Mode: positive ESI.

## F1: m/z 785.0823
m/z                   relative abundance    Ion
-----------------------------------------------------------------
785.081               92                    C34H25O22+ precursor
339.035               242                   C14H11O10+
321.024               158                   C14H9O9+
305.020               54
304.017               69
303.013               945
293.029               45                    C13H9O8+
285.002               56
278.038               89
277.034               999                   C13H9O7+
276.026               79
275.019               188                   C13H7O7+
259.024               370                   C13H7O6+
257.008               69
249.040               101                   C12H9O6+
247.024               183                   C12H7O6+
231.029               327                   C12H7O5+
229.013               52
221.044               137                   C11H9O5+
221.008               201
219.029               125                   C11H7O5+
203.034               263                   C11H7O4+
201.018               49
193.013               81                    C9H5O5+
191.034               101                   C10H7O4+
187.039               49                    C11H7O3+
175.039               135                   C10H7O3+
163.039               50                    C9H7O3+
153.018               70                    C7H5O4+
147.044               132                   C9H7O2+
127.039               93                    C6H7O3+
109.029               210                   C6H5O2+
97.029                44                    C5H5O2+
81.034                437                   C5H5O+
69.034                177                   C4H5O+
55.019                52                    C3H3O+
Likely formula C34H24O22 ([M+H]+, ion C34H25O22+). Estimated probability 0.77. CE 27.5.

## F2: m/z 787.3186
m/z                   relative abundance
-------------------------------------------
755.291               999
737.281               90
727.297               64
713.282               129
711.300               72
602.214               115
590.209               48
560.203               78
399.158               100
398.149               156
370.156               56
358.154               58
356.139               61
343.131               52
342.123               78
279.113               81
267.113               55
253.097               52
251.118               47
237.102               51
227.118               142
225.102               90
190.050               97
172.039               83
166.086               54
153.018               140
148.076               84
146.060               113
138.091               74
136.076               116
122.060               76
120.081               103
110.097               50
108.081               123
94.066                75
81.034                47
Fragments with one fitting formula: 146.060 C9H8NO+, 138.091 C8H12NO+, 136.076 C8H10NO+, 122.060 C7H8NO+, 120.081 C8H10N+, 108.081 C7H10N+. No confident formula. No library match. CE 27.5.

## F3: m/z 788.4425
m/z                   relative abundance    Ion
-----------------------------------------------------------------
591.352               245                   C33H51O9+
573.341               154
493.279               999                   C27H41O8+
475.269               209                   C27H39O7+
381.226               173                   C21H33O6+
289.180               149                   C18H25O3+
285.170               492                   C15H25O5+
283.154               268                   C15H23O5+
267.159               197                   C15H23O4+
227.128               114                   C12H19O4+
211.133               430                   C12H19O3+
193.123               318                   C12H17O2+
163.112               193                   C11H15O+
147.117               127                   C11H15+
145.101               136                   C11H13+
133.101               121                   C10H13+
131.086               149                   C10H11+
121.102               126                   C9H13+
119.086               250                   C9H11+
111.081               144                   C7H11O+
109.102               141                   C8H13+
107.086               197                   C8H11+
105.070               261                   C8H9+
95.086                151                   C7H11+
95.050                253                   C6H7O+
93.070                345                   C7H9+
91.055                369                   C7H7+
85.029                204                   C4H5O2+
83.086                248                   C6H11+
83.050                219                   C5H7O+
81.071                460                   C6H9+
81.034                537                   C5H5O+
79.055                403                   C6H7+
67.055                439                   C5H7+
57.034                197                   C3H5O+
55.055                284                   C4H7+
Likely formula C39H62O15 ([M+NH4]+, ion C39H66NO15+). Estimated probability 0.78. CE 27.5.

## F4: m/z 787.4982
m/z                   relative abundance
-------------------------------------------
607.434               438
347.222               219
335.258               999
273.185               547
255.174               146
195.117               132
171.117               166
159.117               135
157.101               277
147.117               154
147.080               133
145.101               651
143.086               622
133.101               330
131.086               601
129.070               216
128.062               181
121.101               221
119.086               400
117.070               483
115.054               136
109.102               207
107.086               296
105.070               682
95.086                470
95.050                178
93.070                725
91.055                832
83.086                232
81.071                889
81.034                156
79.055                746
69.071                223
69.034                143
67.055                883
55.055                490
Losses from the precursor: C6H12O6 to 607.434. Fragments with one fitting formula: 171.117 C13H15+, 159.117 C12H15+, 157.101 C12H13+, 147.117 C11H15+, 145.101 C11H13+, 143.086 C11H11+, 133.101 C10H13+, 131.086 C10H11+, 129.070 C10H9+, 121.101 C9H13+, 119.086 C9H11+, 117.070 C9H9+, 115.054 C9H7+, 109.102 C8H13+, 107.086 C8H11+, 105.070 C8H9+, 95.086 C7H11+, 95.050 C6H7O+, 93.070 C7H9+, 91.055 C7H7+. Possible markers: 91.055 (benzyl or tropylium). No confident formula. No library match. CE 27.5.

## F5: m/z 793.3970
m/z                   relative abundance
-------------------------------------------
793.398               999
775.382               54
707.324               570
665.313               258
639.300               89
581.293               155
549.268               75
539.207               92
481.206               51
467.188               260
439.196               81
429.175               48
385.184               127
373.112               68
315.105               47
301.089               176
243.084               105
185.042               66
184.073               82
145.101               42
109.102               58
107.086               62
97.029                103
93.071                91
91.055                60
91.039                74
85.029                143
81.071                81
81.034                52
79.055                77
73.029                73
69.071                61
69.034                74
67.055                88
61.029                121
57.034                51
Fragments with one fitting formula: 145.101 C11H13+, 109.102 C8H13+, 107.086 C8H11+, 97.029 C5H5O2+, 91.055 C7H7+, 91.039 C3H7O3+, 85.029 C4H5O2+. No confident formula. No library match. CE 27.5.

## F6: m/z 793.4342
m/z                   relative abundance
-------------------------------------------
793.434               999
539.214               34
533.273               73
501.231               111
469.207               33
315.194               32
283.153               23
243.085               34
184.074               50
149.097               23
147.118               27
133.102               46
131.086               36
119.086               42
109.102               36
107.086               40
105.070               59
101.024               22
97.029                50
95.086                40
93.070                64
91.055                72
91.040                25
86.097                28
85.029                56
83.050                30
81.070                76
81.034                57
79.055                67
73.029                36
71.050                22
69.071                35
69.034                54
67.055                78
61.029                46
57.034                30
Fragments with one fitting formula: 149.097 C10H13O+, 133.102 C10H13+, 131.086 C10H11+, 119.086 C9H11+, 109.102 C8H13+, 107.086 C8H11+, 105.070 C8H9+, 97.029 C5H5O2+, 95.086 C7H11+, 93.070 C7H9+, 91.055 C7H7+, 81.070 C6H9+. Possible markers: 91.055 (benzyl or tropylium). No confident formula. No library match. CE 27.5.

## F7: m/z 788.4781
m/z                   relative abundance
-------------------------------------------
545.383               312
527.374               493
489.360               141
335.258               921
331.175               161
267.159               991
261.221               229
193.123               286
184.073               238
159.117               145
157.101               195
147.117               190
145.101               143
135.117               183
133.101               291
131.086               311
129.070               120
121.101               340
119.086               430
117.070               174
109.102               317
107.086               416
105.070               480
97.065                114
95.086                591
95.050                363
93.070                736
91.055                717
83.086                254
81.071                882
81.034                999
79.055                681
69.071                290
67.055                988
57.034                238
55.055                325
Fragments with one fitting formula: 159.117 C12H15+, 157.101 C12H13+, 147.117 C11H15+, 145.101 C11H13+, 135.117 C10H15+, 133.101 C10H13+, 131.086 C10H11+, 129.070 C10H9+, 121.101 C9H13+, 119.086 C9H11+, 117.070 C9H9+, 109.102 C8H13+, 107.086 C8H11+, 105.070 C8H9+, 97.065 C6H9O+, 95.086 C7H11+, 95.050 C6H7O+, 93.070 C7H9+, 91.055 C7H7+, 83.086 C6H11+. Possible markers: 91.055 (benzyl or tropylium). No confident formula. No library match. CE 27.5.

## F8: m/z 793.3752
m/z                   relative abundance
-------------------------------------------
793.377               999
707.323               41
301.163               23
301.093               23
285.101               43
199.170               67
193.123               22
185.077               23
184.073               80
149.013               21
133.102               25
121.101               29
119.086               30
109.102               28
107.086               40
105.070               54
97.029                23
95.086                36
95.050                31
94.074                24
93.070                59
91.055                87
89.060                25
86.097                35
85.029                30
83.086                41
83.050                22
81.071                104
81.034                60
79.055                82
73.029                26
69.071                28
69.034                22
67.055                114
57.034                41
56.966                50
Fragments with one fitting formula: 133.102 C10H13+, 121.101 C9H13+, 119.086 C9H11+, 109.102 C8H13+, 107.086 C8H11+, 105.070 C8H9+, 97.029 C5H5O2+, 95.086 C7H11+, 86.097 C5H12N+, 83.086 C6H11+, 83.050 C5H7O+. No confident formula. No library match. CE 27.5.

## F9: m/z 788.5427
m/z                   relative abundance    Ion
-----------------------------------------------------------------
184.073               999                   C5H15NO4P+
125.000               182                   C2H6O4P+
104.107               29
98.985                26
86.097                275                   C5H12N+
71.074                28
60.082                62                    C3H10N+
Probably PS 36:2, C42H78NO10P, as [M+H]+. Estimated probability 0.84. CE 27.5.

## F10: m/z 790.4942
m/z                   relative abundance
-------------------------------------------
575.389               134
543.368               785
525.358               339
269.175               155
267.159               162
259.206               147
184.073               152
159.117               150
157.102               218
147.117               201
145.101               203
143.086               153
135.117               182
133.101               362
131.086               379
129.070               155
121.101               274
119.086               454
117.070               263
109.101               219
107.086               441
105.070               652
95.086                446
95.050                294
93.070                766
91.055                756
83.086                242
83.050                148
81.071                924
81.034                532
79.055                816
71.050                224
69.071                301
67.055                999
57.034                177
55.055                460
Fragments with one fitting formula: 159.117 C12H15+, 157.102 C12H13+, 147.117 C11H15+, 145.101 C11H13+, 143.086 C11H11+, 135.117 C10H15+, 133.101 C10H13+, 131.086 C10H11+, 129.070 C10H9+, 121.101 C9H13+, 119.086 C9H11+, 117.070 C9H9+, 109.101 C8H13+, 107.086 C8H11+, 105.070 C8H9+, 95.086 C7H11+, 95.050 C6H7O+, 93.070 C7H9+, 91.055 C7H7+, 83.086 C6H11+. Possible markers: 91.055 (benzyl or tropylium). No confident formula. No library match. CE 27.5.

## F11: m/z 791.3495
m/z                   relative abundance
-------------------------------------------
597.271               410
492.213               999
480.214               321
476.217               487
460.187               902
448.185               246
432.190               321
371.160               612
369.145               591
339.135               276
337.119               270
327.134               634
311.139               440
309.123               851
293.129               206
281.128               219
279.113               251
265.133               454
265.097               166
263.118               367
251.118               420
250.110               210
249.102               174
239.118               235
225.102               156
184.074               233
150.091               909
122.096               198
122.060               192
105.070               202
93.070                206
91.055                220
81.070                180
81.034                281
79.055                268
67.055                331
Fragments with one fitting formula: 150.091 C9H12NO+, 122.096 C8H12N+, 122.060 C7H8NO+, 105.070 C8H9+, 93.070 C7H9+, 91.055 C7H7+, 81.070 C6H9+, 81.034 C5H5O+, 79.055 C6H7+. Possible markers: 91.055 (benzyl or tropylium). No confident formula. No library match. CE 27.5.

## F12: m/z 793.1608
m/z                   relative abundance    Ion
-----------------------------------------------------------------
473.108               50                    C23H21O11+
303.050               43                    C15H11O7+
177.055               999                   C10H9O3+
153.018               344                   C7H5O4+
149.060               67                    C9H9O2+
145.028               455                   C9H5O2+
143.034               36
117.034               194                   C8H5O+
89.039                70                    C7H5+
79.019                20
[M+H]+ of C38H32O19; a weak lead is COc1cc(C=CC(=O)OCC2OC(Oc3c(-c4ccc(O)c(O)c4)oc4cc(O)cc(O)c4c3=O)C(OC(=O)c3cc(O)c(O)c(O)c3)C(O)C2O)ccc1O or something close to it. Estimated probability 0.50. CE 27.5.
Possible structures for C38H32O19 [M+H]+ (probability): 0.16 COc1cc(C=CC(=O)OCC2OC(Oc3c(-c4ccc(O)c(O)c4)oc4cc(O)cc(O)c4c3=O)C(OC(=O)c3cc(O)c(O)c(O)c3)C(O)C2O)ccc1O | 0.03 COc1cc(C=CC(=O)OCC2OC(Oc3cc(O)c4c(=O)c(O)c(-c5ccc(O)c(O)c5)oc4c3)C(O)C(OC(=O)c3cc(O)c(O)c(O)c3)C2O)ccc1O (in silico) | 0.81 something else

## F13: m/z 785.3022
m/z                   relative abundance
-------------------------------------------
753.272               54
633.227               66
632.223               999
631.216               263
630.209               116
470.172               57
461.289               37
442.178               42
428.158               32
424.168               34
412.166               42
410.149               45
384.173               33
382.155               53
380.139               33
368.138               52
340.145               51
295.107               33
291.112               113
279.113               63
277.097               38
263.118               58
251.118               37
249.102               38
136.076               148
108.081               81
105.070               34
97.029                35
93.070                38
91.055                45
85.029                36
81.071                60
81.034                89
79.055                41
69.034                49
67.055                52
Fragments with one fitting formula: 136.076 C8H10NO+, 108.081 C7H10N+. No confident formula. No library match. CE 27.5.

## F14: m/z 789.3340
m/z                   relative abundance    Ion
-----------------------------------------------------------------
757.307               250                   C40H45N4O11+
667.273               73
666.265               999                   C34H40N3O11+
634.239               491                   C33H36N3O10+
606.244               88                    C32H36N3O9+
594.245               100                   C31H36N3O9+
593.235               132
481.160               73                    C25H25N2O8+
471.176               81                    C24H27N2O8+
355.130               125                   C19H19N2O5+
319.108               73                    C19H15N2O3+
311.138               203                   C18H19N2O3+
297.124               152                   C17H17N2O3+
293.128               97                    C18H17N2O2+
291.113               87                    C18H15N2O2+
285.124               83                    C16H17N2O3+
281.129               84                    C17H17N2O2+
279.112               242                   C17H15N2O2+
267.113               117                   C16H15N2O2+
265.133               94                    C17H17N2O+
263.118               143                   C17H15N2O+
251.118               198                   C16H15N2O+
249.102               72                    C16H13N2O+
239.118               149                   C15H15N2O+
204.066               253                   C11H10NO3+
172.039               159                   C10H6NO2+
166.086               112                   C9H12NO2+
164.070               94                    C9H10NO2+
152.071               132                   C8H10NO2+
148.075               126                   C9H10NO+
138.091               101                   C8H12NO+
136.076               232                   C8H10NO+
122.060               98                    C7H8NO+
120.081               99                    C8H10N+
108.081               215                   C7H10N+
94.066                70                    C6H8N+
Likely formula C41H48N4O12 ([M+H]+, ion C41H49N4O12+). Estimated probability 0.75. CE 27.5.

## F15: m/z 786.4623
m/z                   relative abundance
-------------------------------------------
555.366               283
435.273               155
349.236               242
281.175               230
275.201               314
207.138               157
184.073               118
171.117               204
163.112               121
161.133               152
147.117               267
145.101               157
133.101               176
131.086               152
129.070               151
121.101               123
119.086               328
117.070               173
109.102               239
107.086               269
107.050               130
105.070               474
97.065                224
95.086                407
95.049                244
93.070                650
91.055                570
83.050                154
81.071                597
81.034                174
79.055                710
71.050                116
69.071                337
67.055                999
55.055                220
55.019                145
Fragments with one fitting formula: 171.117 C13H15+, 163.112 C11H15O+, 161.133 C12H17+, 147.117 C11H15+, 145.101 C11H13+, 133.101 C10H13+, 131.086 C10H11+, 129.070 C10H9+, 121.101 C9H13+, 119.086 C9H11+, 117.070 C9H9+, 109.102 C8H13+, 107.086 C8H11+, 107.050 C7H7O+, 105.070 C8H9+, 97.065 C6H9O+, 95.049 C6H7O+, 93.070 C7H9+, 91.055 C7H7+, 83.050 C5H7O+. Possible markers: 91.055 (benzyl or tropylium). No confident formula. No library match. CE 27.5.

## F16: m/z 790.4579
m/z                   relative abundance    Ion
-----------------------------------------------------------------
593.369               286                   C33H53O9+
495.295               98                    C27H43O8+
423.274               534                   C24H39O6+
399.236               128
301.164               102                   C15H25O6+
269.175               661                   C15H25O4+
229.144               361                   C12H21O4+
227.127               88                    C12H19O4+
195.138               132                   C12H19O2+
184.073               230                   C9H12O4+•
173.117               159                   C9H17O3+
159.117               96                    C12H15+
149.133               307                   C11H17+
135.117               94                    C10H15+
125.096               117                   C8H13O+
121.101               127                   C9H13+
119.086               116                   C9H11+
109.102               528                   C8H13+
107.086               257                   C8H11+
105.070               110                   C8H9+
97.102                101                   C7H13+
97.065                167                   C6H9O+
95.086                228                   C7H11+
93.070                553                   C7H9+
91.055                245                   C7H7+
85.029                93                    C4H5O2+
83.086                178                   C6H11+
83.050                108                   C5H7O+
81.071                686                   C6H9+
81.034                105                   C5H5O+
79.055                424                   C6H7+
71.050                101                   C4H7O+
69.071                214                   C5H9+
67.055                999                   C5H7+
57.034                192                   C3H5O+
55.055                272                   C4H7+
Likely formula C39H64O15 ([M+NH4]+, ion C39H68NO15+). Estimated probability 0.77. CE 27.5.

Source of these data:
Source given for the study: Triadica sebifera
MS platform: Q Exactive
Study: Reference metabolome of Triadica sebifera, several tissues, redundant spectra removed
